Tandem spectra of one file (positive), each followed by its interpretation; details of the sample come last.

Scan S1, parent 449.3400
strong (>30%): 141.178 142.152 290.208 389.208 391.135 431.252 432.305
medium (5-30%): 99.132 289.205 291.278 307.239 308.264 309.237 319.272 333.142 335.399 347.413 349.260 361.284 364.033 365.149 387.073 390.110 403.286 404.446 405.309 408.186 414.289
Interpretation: Tentative composition C26H45N2O4+. A better scan would help confirm this. Some main peaks are unassigned, so the spectrum may be mixed. It comes off at 13.9 min.

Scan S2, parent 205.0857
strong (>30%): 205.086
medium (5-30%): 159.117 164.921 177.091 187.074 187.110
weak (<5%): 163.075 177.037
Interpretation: Ion formula C12H13O3+; adduct and structure open. A better scan would help confirm this. It comes off at 14.0 min.

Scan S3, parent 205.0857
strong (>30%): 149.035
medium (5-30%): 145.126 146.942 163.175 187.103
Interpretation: Tentative composition C12H13O3+. A better scan would help confirm this. Some main peaks are unassigned, so the spectrum may be mixed. It comes off at 14.0 min.

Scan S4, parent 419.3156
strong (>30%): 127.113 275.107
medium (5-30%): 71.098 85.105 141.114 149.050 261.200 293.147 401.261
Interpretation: Tentative composition C26H43O4+. A better scan would help confirm this. Some main peaks are unassigned, so the spectrum may be mixed. It comes off at 14.1 min.

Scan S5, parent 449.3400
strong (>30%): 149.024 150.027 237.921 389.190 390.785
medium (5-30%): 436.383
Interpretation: Tentative composition C26H45N2O4+. A better scan would help confirm this. It comes off at 14.1 min.

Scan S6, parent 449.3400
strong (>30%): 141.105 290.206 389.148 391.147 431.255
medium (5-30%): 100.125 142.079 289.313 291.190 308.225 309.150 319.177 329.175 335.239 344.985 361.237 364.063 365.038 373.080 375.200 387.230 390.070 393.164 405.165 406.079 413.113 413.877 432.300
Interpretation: Tentative composition C26H45N2O4+. A better scan would help confirm this. Some main peaks are unassigned, so the spectrum may be mixed. It comes off at 14.1 min.

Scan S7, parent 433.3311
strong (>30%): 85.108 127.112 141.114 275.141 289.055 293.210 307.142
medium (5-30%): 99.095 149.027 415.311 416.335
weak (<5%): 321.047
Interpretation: Tentative composition C27H45O4+. Some main peaks are unassigned, so the spectrum may be mixed. It comes off at 14.1 min.

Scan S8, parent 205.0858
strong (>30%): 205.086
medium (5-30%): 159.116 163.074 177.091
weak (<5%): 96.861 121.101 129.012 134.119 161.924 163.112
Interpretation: Tentative composition C12H13O3+. A better scan would help confirm this. It comes off at 14.1 min.

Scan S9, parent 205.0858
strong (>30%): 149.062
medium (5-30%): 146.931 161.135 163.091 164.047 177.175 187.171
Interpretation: Tentative composition C12H13O3+. A better scan would help confirm this. Some main peaks are unassigned, so the spectrum may be mixed. It comes off at 14.1 min.

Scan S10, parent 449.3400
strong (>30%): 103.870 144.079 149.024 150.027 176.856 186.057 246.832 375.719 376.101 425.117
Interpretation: Tentative composition C26H45N2O4+. A better scan would help confirm this. It comes off at 14.2 min.

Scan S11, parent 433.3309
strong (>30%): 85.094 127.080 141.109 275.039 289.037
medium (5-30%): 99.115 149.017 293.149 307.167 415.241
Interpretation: Tentative composition C27H45O4+. A better scan would help confirm this. Some main peaks are unassigned, so the spectrum may be mixed. It comes off at 14.3 min.

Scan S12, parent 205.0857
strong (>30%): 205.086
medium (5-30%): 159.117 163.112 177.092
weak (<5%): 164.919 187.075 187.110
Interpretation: Tentative composition C12H13O3+. It comes off at 14.3 min.

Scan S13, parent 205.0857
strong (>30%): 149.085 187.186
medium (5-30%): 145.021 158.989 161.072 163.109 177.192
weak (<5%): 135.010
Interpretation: Tentative composition C12H13O3+. A better scan would help confirm this. Some main peaks are unassigned, so the spectrum may be mixed. It comes off at 14.3 min.

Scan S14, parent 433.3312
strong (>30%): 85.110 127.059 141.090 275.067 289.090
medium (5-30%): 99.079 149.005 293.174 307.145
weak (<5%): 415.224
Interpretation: Tentative composition C27H45O4+. A better scan would help confirm this. Some main peaks are unassigned, so the spectrum may be mixed. It comes off at 14.4 min.

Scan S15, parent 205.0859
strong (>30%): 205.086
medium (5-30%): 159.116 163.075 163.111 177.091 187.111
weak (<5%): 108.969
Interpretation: Tentative composition C12H13O3+. A better scan would help confirm this. It comes off at 14.4 min.

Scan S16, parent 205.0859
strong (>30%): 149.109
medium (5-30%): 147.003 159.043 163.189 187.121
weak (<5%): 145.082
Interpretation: Tentative composition C12H13O3+. A better scan would help confirm this. Some main peaks are unassigned, so the spectrum may be mixed. It comes off at 14.4 min.

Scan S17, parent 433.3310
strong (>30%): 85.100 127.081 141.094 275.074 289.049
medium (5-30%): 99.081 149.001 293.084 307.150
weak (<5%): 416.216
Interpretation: Tentative composition C27H45O4+. A better scan would help confirm this. Some main peaks are unassigned, so the spectrum may be mixed. It comes off at 14.6 min.

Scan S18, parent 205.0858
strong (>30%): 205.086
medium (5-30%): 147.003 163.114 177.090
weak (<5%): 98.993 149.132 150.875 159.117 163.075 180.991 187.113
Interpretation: Tentative composition C12H13O3+. A better scan would help confirm this. It comes off at 14.6 min.

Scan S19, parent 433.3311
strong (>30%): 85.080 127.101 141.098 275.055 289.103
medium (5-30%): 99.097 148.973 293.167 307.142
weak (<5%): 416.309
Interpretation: Tentative composition C27H45O4+. A better scan would help confirm this. Some main peaks are unassigned, so the spectrum may be mixed. It comes off at 14.7 min.

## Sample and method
Instrument: LTQ Velos ETD
Run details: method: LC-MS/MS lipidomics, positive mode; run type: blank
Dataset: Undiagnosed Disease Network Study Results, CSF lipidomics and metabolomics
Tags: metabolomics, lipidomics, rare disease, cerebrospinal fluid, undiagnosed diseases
